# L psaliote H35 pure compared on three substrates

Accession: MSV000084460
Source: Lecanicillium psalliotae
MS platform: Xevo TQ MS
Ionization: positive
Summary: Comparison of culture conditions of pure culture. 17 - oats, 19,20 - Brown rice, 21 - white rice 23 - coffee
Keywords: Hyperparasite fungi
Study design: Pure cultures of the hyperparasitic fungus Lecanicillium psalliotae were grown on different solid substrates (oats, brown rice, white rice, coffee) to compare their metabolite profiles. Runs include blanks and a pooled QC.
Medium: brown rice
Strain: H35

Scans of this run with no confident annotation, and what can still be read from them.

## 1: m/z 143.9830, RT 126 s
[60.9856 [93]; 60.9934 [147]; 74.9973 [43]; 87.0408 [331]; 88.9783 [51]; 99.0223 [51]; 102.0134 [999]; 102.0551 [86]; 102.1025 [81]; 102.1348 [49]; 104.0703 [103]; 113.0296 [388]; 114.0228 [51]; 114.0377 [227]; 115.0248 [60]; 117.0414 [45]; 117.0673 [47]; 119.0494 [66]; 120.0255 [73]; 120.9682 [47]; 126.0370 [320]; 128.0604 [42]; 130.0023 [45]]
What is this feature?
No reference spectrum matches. No confident formula.

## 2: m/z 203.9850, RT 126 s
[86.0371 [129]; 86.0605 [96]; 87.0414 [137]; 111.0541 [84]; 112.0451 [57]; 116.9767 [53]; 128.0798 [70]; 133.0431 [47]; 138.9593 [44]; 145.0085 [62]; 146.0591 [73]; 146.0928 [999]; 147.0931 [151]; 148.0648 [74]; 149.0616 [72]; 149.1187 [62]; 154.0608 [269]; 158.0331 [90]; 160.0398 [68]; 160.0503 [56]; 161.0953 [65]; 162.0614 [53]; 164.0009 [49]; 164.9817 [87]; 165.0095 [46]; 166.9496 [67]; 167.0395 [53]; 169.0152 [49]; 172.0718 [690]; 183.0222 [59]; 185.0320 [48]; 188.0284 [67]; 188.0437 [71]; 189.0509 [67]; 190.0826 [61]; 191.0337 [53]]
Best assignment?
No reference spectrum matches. No confident formula.

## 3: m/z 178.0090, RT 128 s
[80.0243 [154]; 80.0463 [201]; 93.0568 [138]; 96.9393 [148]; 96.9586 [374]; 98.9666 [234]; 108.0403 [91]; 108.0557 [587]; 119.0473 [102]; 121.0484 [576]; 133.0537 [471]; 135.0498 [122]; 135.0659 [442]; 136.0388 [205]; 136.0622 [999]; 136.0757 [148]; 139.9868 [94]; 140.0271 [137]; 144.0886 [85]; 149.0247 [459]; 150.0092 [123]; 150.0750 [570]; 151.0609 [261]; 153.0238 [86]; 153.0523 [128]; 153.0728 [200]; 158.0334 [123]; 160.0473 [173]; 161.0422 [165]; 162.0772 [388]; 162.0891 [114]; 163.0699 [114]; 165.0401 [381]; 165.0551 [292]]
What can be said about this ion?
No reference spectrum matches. No confident formula.
